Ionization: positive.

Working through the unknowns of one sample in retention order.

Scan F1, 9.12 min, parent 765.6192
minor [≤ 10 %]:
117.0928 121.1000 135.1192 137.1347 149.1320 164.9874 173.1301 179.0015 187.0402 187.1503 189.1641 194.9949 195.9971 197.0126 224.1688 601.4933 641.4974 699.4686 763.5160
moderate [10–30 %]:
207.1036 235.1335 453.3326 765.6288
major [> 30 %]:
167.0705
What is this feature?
Tentative composition C53H81O3+. Class: Prenol lipids.
Peaks: 167.0705 C9H11O3+ | 187.0402 C11H7O3+ | 189.1641 C14H21+ | 207.1036 C12H15O3+ | 235.1335 C14H19O3+ | 641.4974 C44H65O3+ (C9H16 lost) | 765.6288 precursor
Chance of each structure for C53H80O3 [M+H]+: 2-nonaprenyl-3-methyl-6-methoxy-1,4-benzoquinone, COC1=CC(=O)C(C)=C(CC=C(C)CCC=C(C)CCC=C(C)CCC=C(C)CCC=C(C)CCC=C(C)CCC=C(C)CCC=C(C)CCC=C(C)C)C1=O: 0.15 | COC1=CC(=O)C(CC=C(C)CCC=C(C)CCC=C(C)CCC=C(C)CCC=C(C)CCC=C(C)CCC=C(C)CCC=C(C)CCC=C(C)C)=C(C)C1=O: 0.06 | none of these: 0.79

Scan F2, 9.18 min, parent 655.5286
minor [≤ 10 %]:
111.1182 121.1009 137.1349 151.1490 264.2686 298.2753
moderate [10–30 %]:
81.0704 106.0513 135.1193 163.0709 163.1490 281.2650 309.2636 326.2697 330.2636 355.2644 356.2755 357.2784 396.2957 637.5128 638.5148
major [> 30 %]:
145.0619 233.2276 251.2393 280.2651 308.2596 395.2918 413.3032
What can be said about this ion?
Likely formula C37H70N2O7 ([M+H]+, ion C37H71N2O7+).
Peaks: 81.0704 C6H9+ | 106.0513 C3H8NO3+ | 111.1182 C8H15+ | 121.1009 C9H13+ | 145.0619 C5H9N2O3+ | 151.1490 C11H19+ | 163.1490 C12H19+ | 233.2276 C17H29+ | 251.2393 C17H31O+ | 264.2686 C18H34N+ | 280.2651 C18H34NO+ | 298.2753 C18H36NO2+ | 308.2596 C19H34NO2+ | 326.2697 C19H36NO3+ | 355.2644 C24H35O2+ | 357.2784 C19H37N2O4+ | 395.2918 C22H39N2O4+ | 413.3032 C22H41N2O5+
Chance of each structure for C37H70N2O7 [M+H]+: CC(C)CCCCCCCCCCCC(=O)OC(CCCCCCCCCCCC(C)C)CC(=O)NCC(=O)NC(CO)C(=O)O: 0.30 | NAGlySer 15:0/17:0, CCCCCCCCCCCCCCC(=O)OC(CCCCCCCC)CCCCCCCC(=O)NCC(=O)NC(CO)C(=O)O: 0.03 | none of these: 0.67

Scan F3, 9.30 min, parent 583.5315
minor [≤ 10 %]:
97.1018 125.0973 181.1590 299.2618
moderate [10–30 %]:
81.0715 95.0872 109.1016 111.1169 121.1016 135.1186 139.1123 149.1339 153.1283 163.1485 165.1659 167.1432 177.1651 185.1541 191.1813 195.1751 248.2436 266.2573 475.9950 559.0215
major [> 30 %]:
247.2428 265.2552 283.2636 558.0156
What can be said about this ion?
Likely formula C36H70O5 ([M+H]+, ion C36H71O5+).
Peaks: 97.1018 C7H13+ | 109.1016 C8H13+ | 111.1169 C8H15+ | 121.1016 C9H13+ | 125.0973 C8H13O+ | 139.1123 C9H15O+ | 149.1339 C11H17+ | 153.1283 C10H17O+ | 163.1485 C12H19+ | 167.1432 C11H19O+ | 177.1651 C13H21+ | 181.1590 C12H21O+ | 185.1541 C11H21O2+ | 191.1813 C14H23+ | 195.1751 C13H23O+ | 247.2428 C18H31+ | 265.2552 C18H33O+ | 283.2636 C18H35O2+
Chance of each structure for C36H70O5 [M+H]+: 12-(12-hydroxyoctadecanoyloxy)octadecanoic acid, CCCCCCC(O)CCCCCCCCCCC(=O)OC(CCCCCC)CCCCCCCCCCC(=O)O: 0.16 | 12-(7-hydroxyoctadecanoyloxy)octadecanoic acid, CCCCCCCCCCCC(O)CCCCCC(=O)OC(CCCCCC)CCCCCCCCCCC(=O)O: 0.05 | 8-hydroxyoctadecanoyl 8-hydroxyoctadecanoate, CCCCCCCCCCC(O)CCCCCCC(=O)OC(=O)CCCCCCC(O)CCCCCCCCCC: 0.03 | none of these: 0.76

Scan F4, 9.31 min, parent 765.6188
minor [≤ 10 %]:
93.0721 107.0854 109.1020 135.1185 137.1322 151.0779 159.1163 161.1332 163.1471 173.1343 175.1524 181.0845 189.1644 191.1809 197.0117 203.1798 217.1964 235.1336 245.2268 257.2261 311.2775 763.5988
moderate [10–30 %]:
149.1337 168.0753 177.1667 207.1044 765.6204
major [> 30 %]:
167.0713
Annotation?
By mass alone: 161.1332 C12H17+, 149.1337 C11H17+, 109.1020 C8H13+, 107.0854 C8H11+.

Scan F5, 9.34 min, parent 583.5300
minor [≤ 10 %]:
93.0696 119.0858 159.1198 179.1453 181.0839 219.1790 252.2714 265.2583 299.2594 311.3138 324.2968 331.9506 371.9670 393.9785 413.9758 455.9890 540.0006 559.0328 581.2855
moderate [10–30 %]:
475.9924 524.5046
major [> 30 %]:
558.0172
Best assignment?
The ion is C36H71O5+. A better scan would help confirm this. Much of the strong signal is not assigned to this ion.

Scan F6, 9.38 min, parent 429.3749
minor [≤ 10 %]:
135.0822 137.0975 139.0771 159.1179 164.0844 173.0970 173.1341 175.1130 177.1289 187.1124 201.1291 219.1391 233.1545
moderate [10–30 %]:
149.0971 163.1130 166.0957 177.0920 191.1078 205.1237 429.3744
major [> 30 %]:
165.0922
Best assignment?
Likely formula C29H48O2 ([M+H]+, ion C29H49O2+).
Peaks: 137.0975 C9H13O+ | 149.0971 C10H13O+ | 163.1130 C11H15O+ | 165.0922 C10H13O2+ | 175.1130 C12H15O+ | 177.0920 C11H13O2+ | 191.1078 C12H15O2+ | 205.1237 C13H17O2+ | 219.1391 C14H19O2+ | 429.3744 precursor
Chance of each structure for C29H48O2 [M+H]+: C=C(C)CCCC(C)CCCC(C)CCCC1(C)CCc2c(C)c(O)c(C)c(C)c2O1: 0.30 | C=C(C)C(CCC(C)CCCC(C)C)CCC1(C)CCc2c(C)c(O)c(C)c(C)c2O1: 0.03 | none of these: 0.67

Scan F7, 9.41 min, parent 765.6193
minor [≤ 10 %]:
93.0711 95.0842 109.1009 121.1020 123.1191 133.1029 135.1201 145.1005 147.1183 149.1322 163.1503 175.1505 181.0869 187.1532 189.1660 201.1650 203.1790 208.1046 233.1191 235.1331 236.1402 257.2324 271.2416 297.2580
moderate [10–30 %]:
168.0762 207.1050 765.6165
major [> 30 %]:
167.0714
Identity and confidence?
By mass alone: 147.1183 C11H15+, 121.1020 C9H13+, 109.1009 C8H13+.

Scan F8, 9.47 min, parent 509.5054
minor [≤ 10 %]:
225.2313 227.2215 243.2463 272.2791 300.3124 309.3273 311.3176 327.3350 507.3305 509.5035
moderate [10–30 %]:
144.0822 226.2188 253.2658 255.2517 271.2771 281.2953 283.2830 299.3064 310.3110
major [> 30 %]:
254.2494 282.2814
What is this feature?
Tentatively N-[2-(tetradecanoylamino)ethyl]hexadecanamide, CCCCCCCCCCCCCCCC(=O)NCCNC(=O)CCCCCCCCCCCCC or a related isomer (C32H64N2O2, [M+H]+).
Peaks: 226.2188 C14H28NO+ | 253.2658 C16H33N2+ | 254.2494 C16H32NO+ | 271.2771 C16H35N2O+ | 281.2953 C18H37N2+ | 282.2814 C18H36NO+ | 299.3064 C18H39N2O+ | 310.3110 C20H40NO+ (C12H25NO lost) | 509.5035 precursor
Chance of each structure for C32H64N2O2 [M+H]+: N-[2-(tetradecanoylamino)ethyl]hexadecanamide, CCCCCCCCCCCCCCCC(=O)NCCNC(=O)CCCCCCCCCCCCC: 0.50 | none of these: 0.50

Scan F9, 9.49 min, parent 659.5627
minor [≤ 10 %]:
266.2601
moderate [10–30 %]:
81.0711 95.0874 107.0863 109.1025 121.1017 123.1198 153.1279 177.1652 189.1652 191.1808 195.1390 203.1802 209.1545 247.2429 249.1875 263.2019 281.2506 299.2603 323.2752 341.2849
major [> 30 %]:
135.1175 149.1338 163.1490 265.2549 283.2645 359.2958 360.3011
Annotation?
Likely formula C42H74O5 ([M+H]+, ion C42H75O5+).
Peaks: 81.0711 C6H9+ | 107.0863 C8H11+ | 109.1025 C8H13+ | 121.1017 C9H13+ | 135.1175 C10H15+ | 149.1338 C11H17+ | 153.1279 C10H17O+ | 163.1490 C12H19+ | 177.1652 C13H21+ | 189.1652 C14H21+ | 191.1808 C14H23+ | 195.1390 C12H19O2+ | 203.1802 C15H23+ | 209.1545 C13H21O2+ | 247.2429 C18H31+ | 249.1875 C16H25O2+ | 263.2019 C17H27O2+ | 265.2549 C18H33O+ | 283.2645 C18H35O2+ | 299.2603 C18H35O3+ | 323.2752 C24H35+ | 341.2849 C24H37O+ | 359.2958 C24H39O2+

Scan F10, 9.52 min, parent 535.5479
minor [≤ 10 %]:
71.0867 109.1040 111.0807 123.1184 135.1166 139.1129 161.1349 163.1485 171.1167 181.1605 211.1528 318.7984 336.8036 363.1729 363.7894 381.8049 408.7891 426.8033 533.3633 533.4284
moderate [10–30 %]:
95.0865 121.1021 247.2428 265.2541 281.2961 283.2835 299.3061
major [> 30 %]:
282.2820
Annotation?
By mass alone: 163.1485 C12H19+, 139.1129 C9H15O+, 121.1021 C9H13+, 95.0865 C7H11+, 71.0867 C5H11+.

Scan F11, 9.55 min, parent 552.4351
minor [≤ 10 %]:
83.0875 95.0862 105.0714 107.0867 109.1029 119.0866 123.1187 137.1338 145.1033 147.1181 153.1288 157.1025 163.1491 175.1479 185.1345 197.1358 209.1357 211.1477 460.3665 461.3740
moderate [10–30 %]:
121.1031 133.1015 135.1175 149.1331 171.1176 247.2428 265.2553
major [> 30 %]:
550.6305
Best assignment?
By mass alone: 171.1176 C13H15+, 163.1491 C12H19+, 157.1025 C12H13+, 153.1288 C10H17O+, 149.1331 C11H17+, 147.1181 C11H15+, 137.1338 C10H17+, 135.1175 C10H15+, 133.1015 C10H13+, 119.0866 C9H11+, 107.0867 C8H11+, 95.0862 C7H11+.

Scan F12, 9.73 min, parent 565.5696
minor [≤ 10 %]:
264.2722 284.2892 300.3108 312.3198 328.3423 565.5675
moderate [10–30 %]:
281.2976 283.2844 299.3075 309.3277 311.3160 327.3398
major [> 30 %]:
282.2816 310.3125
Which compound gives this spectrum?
Likely N-[2-(hexadecanoylamino)ethyl]octadecanamide, CCCCCCCCCCCCCCCCCC(=O)NCCNC(=O)CCCCCCCCCCCCCCC or a close isomer (C36H72N2O2, [M+H]+).
Peaks: 281.2976 C18H37N2+ | 282.2816 C18H36NO+ | 299.3075 C18H39N2O+ | 309.3277 C20H41N2+ | 310.3125 C20H40NO+ | 327.3398 C20H43N2O+ | 565.5675 precursor
Chance of each structure for C36H72N2O2 [M+H]+: N-[2-(hexadecanoylamino)ethyl]octadecanamide, CCCCCCCCCCCCCCCCCC(=O)NCCNC(=O)CCCCCCCCCCCCCCC: 0.73 | none of these: 0.27
